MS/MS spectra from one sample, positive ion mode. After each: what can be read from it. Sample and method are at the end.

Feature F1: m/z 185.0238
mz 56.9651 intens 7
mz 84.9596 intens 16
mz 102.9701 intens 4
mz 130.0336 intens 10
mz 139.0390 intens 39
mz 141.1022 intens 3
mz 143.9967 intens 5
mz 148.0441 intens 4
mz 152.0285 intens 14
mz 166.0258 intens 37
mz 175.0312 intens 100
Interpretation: Probably not a sample metabolite as such: calcium adduct ion, CaC5H9N2O3+. A better scan would help confirm this. Observed at 0.2 min.

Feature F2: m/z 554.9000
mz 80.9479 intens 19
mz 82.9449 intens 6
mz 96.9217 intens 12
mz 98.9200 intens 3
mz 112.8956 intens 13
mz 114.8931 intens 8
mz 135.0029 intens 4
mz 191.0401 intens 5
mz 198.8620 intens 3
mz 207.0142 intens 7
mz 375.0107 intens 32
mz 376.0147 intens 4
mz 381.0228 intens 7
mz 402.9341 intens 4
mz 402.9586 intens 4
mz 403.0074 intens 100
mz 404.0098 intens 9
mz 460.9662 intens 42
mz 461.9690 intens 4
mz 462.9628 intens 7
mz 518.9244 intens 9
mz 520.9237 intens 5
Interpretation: Reads as inorganic or metal-containing ion. Observed at 0.3 min.

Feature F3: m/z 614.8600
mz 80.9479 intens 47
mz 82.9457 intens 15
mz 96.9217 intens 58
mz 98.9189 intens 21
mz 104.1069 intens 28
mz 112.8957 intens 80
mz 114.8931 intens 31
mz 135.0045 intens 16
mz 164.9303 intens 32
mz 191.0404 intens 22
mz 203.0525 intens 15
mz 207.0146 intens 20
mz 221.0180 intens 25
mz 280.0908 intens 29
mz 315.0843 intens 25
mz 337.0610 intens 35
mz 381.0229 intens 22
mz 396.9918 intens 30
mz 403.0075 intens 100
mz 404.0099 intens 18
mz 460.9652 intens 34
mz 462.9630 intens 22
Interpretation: Reads as inorganic or metal-containing ion. Observed at 0.3 min.

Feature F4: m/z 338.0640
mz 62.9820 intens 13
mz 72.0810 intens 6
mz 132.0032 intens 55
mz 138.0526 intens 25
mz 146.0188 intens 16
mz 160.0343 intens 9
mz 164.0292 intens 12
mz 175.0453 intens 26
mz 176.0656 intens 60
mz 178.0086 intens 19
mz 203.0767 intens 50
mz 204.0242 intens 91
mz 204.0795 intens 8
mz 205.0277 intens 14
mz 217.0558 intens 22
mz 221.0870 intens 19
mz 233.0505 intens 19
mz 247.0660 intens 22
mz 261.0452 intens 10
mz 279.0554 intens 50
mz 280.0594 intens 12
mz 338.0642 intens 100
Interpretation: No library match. No confident formula. Low-mass fragments fit 72.0810 C4H10N+. Observed at 0.3 min.

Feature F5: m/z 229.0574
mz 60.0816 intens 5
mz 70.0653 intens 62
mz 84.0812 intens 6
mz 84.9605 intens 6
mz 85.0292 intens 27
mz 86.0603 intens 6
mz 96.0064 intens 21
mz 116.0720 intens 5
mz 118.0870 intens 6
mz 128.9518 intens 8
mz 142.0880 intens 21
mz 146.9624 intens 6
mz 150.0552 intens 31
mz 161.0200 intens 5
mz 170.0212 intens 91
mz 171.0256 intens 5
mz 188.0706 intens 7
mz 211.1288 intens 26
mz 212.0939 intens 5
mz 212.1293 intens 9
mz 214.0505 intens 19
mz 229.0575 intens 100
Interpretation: Ion C10H10N2NaO3+, likely [M+Na]+ of C10H10N2O3; structure open. Observed at 0.5 min.

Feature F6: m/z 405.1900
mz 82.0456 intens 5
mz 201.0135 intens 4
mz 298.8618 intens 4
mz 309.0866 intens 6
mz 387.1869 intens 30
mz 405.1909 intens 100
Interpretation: Best ion formula, uncertain: C22H29O7+. A better scan would help confirm this. Observed at 1.5 min.

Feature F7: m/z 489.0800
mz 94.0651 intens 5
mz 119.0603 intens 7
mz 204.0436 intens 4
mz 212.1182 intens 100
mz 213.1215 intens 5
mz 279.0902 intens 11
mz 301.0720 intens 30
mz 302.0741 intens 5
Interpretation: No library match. No confident formula. Low-mass fragments fit 119.0603 C7H7N2+, 94.0651 C6H8N+. Observed at 1.9 min.

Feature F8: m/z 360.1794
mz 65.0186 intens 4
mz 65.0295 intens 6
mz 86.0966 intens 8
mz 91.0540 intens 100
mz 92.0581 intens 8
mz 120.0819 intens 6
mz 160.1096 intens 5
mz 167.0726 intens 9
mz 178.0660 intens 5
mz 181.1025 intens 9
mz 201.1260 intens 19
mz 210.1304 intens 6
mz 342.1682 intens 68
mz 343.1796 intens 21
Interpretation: Best ion formula, uncertain: C20H26NO5+. Observed at 2.2 min.
Possible structures for C20H25NO5 [M+H]+ (probability): 2-[(dibenzylamino)methyl]oxane-2,3,4,5-tetrol, OC1COC(O)(CN(Cc2ccccc2)Cc2ccccc2)C(O)C1O: 41%; 1-(dibenzylamino)-3,4,5,6-tetrahydroxyhexan-2-one, O=C(CN(Cc1ccccc1)Cc1ccccc1)C(O)C(O)C(O)CO: 4%; 3-(dibenzylamino)-6-(hydroxymethyl)oxane-2,4,5-triol, OCC1OC(O)C(N(Cc2ccccc2)Cc2ccccc2)C(O)C1O: 4%; other: 51%

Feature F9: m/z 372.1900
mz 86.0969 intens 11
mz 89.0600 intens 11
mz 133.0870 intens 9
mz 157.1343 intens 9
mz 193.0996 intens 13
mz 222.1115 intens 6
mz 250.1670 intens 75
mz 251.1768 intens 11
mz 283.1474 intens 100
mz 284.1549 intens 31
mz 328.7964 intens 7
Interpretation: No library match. No confident formula. Low-mass fragments fit 157.1343 C8H17N2O+, 89.0600 C4H9O2+, 86.0969 C5H12N+. Observed at 2.2 min.

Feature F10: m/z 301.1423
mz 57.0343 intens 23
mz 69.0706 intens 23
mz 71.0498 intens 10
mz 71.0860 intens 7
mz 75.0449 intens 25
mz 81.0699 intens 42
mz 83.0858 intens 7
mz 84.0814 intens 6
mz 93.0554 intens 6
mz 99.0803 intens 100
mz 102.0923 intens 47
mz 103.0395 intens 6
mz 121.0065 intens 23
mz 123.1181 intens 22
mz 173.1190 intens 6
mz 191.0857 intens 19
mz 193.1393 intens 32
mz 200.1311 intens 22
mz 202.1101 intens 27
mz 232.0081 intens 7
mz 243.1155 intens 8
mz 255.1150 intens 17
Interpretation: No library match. No confident formula. Low-mass fragments fit 102.0923 C5H12NO+, 83.0858 C6H11+, 81.0699 C6H9+, 75.0449 C3H7O2+, 71.0860 C5H11+, 71.0498 C4H7O+, 69.0706 C5H9+, 57.0343 C3H5O+. Observed at 2.3 min.

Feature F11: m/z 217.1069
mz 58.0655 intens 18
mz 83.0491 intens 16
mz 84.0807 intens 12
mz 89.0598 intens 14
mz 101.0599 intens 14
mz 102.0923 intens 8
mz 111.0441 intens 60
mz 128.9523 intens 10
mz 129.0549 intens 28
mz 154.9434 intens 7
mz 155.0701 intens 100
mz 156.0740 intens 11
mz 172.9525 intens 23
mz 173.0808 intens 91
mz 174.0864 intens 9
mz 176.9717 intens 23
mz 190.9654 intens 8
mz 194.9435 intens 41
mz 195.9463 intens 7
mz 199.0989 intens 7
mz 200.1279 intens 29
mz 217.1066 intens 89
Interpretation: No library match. No confident formula. Low-mass fragments fit 89.0598 C4H9O2+, 84.0807 C5H10N+, 58.0655 C3H8N+. Observed at 2.4 min.

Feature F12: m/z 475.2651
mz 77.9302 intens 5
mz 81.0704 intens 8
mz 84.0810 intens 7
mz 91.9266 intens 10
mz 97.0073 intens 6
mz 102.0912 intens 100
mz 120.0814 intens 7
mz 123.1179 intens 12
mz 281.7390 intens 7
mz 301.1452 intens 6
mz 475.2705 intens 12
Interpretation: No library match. No confident formula. Low-mass fragments fit 123.1179 C9H15+, 120.0814 C8H10N+, 84.0810 C5H10N+, 81.0704 C6H9+. Observed at 2.5 min.

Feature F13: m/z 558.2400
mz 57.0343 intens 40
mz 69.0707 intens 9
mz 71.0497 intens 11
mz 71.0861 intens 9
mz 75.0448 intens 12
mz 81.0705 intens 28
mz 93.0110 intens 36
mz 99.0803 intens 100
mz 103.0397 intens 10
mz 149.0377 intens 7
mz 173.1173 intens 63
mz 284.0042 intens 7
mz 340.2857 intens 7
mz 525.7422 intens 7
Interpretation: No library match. No confident formula. Low-mass fragments fit 103.0397 C4H7O3+, 81.0705 C6H9+, 75.0448 C3H7O2+, 71.0861 C5H11+, 71.0497 C4H7O+, 69.0707 C5H9+, 57.0343 C3H5O+. Observed at 2.9 min.

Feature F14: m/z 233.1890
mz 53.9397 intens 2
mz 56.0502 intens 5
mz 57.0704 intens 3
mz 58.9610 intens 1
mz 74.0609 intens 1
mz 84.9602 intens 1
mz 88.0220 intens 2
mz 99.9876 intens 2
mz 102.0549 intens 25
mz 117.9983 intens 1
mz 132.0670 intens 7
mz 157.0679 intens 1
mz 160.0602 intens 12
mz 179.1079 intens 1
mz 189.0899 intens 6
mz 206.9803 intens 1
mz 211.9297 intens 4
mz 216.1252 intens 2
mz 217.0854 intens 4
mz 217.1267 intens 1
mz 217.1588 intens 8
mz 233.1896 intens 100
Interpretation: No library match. No confident formula. Low-mass fragments fit 57.0704 C4H9+. Observed at 3.0 min.

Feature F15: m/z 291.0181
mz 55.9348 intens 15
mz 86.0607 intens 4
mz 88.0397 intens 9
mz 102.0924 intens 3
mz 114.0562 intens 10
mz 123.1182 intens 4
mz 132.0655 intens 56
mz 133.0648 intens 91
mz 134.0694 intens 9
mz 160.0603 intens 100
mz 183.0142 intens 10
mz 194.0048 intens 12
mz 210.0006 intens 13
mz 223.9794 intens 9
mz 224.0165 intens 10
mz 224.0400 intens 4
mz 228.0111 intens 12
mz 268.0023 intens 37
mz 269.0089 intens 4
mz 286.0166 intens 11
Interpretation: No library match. No confident formula. Low-mass fragments fit 88.0397 C3H6NO2+. Observed at 3.5 min.

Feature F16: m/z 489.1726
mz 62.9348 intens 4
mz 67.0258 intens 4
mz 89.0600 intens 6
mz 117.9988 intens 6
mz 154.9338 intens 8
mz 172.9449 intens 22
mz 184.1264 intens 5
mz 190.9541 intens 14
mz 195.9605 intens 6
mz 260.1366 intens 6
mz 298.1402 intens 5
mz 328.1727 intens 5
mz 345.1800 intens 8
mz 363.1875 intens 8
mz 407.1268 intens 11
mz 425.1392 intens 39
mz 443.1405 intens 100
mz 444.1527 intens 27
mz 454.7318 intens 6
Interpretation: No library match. No confident formula. Neutral losses: CH3NO to 444.1527. Low-mass fragments fit 89.0600 C4H9O2+. Observed at 3.8 min.

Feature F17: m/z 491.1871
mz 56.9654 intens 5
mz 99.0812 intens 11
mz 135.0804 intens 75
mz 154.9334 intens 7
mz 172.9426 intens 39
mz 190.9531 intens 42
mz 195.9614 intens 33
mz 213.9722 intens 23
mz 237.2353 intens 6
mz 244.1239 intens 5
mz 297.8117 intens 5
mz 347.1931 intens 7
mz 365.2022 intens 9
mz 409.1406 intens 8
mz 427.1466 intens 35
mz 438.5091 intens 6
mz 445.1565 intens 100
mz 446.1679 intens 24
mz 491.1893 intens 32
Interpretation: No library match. No confident formula. Neutral losses: CH3NO to 446.1679. Low-mass fragments fit 99.0812 C6H11O+. Observed at 3.9 min.

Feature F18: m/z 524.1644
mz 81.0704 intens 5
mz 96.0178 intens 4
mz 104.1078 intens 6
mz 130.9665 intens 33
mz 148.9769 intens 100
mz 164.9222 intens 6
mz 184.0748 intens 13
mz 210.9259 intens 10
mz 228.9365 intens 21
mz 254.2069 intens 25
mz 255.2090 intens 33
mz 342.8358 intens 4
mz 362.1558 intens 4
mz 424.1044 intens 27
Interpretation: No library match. No confident formula. Low-mass fragments fit 104.1078 C5H14NO+, 81.0704 C6H9+. Observed at 3.9 min.

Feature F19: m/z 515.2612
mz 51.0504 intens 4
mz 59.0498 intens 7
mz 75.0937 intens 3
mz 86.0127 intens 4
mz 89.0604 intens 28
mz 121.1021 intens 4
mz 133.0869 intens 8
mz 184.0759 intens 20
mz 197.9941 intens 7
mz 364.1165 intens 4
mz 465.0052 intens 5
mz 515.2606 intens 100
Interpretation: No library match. No confident formula. Low-mass fragments fit 121.1021 C9H13+, 89.0604 C4H9O2+, 59.0498 C3H7O+. Observed at 4.0 min.

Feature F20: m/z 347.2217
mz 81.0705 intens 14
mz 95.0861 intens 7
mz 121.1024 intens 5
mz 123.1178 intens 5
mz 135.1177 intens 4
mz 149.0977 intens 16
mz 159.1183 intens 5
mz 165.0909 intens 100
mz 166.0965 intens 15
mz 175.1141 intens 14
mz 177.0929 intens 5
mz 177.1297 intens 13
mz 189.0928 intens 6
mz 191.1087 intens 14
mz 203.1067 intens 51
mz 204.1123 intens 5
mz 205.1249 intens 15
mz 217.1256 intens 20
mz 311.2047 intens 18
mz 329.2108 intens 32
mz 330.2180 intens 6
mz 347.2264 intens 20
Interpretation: Best ion formula, uncertain: C21H31O4+. This ion alone may not settle the call. Observed at 4.0 min.

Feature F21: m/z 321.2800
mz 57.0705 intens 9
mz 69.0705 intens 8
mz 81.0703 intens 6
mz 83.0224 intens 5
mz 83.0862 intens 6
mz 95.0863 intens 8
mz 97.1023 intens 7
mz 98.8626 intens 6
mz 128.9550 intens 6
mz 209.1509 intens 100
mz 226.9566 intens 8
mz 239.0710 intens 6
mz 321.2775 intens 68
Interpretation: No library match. No confident formula. Low-mass fragments fit 95.0863 C7H11+, 83.0862 C6H11+, 81.0703 C6H9+, 69.0705 C5H9+, 57.0705 C4H9+. Observed at 4.4 min.

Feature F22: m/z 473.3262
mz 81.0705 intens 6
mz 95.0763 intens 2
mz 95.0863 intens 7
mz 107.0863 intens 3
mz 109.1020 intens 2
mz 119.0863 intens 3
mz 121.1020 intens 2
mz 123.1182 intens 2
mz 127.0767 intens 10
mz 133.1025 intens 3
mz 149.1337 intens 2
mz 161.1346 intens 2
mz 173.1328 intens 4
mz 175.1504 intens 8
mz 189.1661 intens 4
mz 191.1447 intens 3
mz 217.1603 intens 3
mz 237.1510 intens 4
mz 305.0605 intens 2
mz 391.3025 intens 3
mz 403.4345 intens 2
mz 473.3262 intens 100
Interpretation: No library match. No confident formula. Low-mass fragments fit 173.1328 C13H17+, 121.1020 C9H13+, 119.0863 C9H11+, 109.1020 C8H13+, 107.0863 C8H11+, 95.0863 C7H11+, 81.0705 C6H9+. Observed at 4.5 min.

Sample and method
Organism: Homo sapiens
Instrument: Q Exactive
Preparation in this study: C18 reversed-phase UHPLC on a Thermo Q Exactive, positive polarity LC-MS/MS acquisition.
Method: C18 RP-UHPLC, positive mode, Q Exactive
Material: blood plasma
Dataset: ONR HumanStudy
MassIVE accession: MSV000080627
